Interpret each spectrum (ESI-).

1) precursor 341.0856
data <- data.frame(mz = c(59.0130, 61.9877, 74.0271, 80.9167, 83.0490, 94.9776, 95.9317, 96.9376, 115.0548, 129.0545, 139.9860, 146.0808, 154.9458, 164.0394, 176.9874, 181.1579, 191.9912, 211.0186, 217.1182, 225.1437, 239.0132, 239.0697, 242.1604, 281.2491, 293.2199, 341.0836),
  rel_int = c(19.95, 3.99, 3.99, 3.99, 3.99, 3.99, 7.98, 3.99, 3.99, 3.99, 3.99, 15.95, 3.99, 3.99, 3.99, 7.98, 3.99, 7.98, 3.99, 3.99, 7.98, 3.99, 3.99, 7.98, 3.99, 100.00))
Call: Small ions: 146.0808 C6H12NO3-, 115.0548 C9H7-, 59.0130 C2H3O2-. RT 106 s.

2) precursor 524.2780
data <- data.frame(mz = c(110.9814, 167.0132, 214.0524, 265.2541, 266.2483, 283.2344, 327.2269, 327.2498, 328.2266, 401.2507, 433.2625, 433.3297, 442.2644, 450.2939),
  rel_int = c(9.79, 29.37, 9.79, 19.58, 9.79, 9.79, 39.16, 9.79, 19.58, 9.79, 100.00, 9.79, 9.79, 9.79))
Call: Ion C27H43NO7P-, likely [M-H]- of C27H44NO7P; structure open. This scan alone may not settle the call. The spectrum may be mixed. RT 107 s.
Annotated peaks: m/z 265.2541 C18H33O-; m/z 266.2483 C17H32NO-

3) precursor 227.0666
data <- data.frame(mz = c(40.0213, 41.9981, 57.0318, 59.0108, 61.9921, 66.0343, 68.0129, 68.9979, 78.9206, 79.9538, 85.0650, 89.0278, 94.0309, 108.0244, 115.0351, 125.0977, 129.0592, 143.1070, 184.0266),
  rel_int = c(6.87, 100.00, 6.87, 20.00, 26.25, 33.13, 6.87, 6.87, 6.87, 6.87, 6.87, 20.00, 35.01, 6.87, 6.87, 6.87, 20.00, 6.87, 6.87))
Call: Ion C9H11N2O5-, likely [M-H]- of C9H12N2O5; structure open. RT 110 s.
Annotated peaks: m/z 41.9981 CNO-; m/z 66.0343 C4H4N-; m/z 68.0129 C3H2NO-; m/z 68.9979 C3HO2-; m/z 85.0650 C5H9O-; m/z 94.0309 C5H4NO-
Possible structures for C9H12N2O5 [M-H]- (probability): deoxyuridine, O=c1ccn(C2CC(O)C(CO)O2)c(=O)[nH]1: 0.29; other: 0.71

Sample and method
Species: Homo sapiens
Instrument: ABI Sciex 6600 TripleTOF
Material: Cultured cells
Strain: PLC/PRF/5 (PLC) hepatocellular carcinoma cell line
Genotype: wild type
This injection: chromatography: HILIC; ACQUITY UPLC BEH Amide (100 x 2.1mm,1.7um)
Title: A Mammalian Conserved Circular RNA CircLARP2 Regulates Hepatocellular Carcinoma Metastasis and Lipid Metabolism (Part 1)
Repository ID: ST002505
